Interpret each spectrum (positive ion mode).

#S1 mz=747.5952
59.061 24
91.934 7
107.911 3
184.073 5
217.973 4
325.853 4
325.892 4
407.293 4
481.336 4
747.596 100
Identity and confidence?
Ion formula probably C42H84O8P+. A better scan would help confirm this. tR 6.5 min.

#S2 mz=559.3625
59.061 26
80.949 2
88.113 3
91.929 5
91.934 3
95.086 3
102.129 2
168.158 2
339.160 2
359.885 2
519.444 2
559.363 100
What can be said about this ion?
Small ions: 102.129 C6H16N+, 95.086 C7H11+, 88.113 C5H14N+, 59.061 C2H7N2+. tR 6.5 min.

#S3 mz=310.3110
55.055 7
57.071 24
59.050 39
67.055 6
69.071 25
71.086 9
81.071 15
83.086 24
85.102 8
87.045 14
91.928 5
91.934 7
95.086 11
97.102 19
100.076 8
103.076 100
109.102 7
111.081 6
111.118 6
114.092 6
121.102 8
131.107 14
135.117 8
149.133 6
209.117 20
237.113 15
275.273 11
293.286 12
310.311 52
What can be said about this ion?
Fragment formulas: 97.102 C7H13+, 83.086 C6H11+, 81.071 C6H9+, 69.071 C5H9+, 59.050 C3H7O+, 57.071 C4H9+. The ion is C20H40NO+. tR 6.5 min.

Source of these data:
Species: Homo sapiens
MS platform: Q-Exactive
Preparation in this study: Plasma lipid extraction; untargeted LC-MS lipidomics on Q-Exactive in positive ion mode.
Method: positive mode LC-MS, Q-Exactive
Clinical group: normal control
Material: plasma
Data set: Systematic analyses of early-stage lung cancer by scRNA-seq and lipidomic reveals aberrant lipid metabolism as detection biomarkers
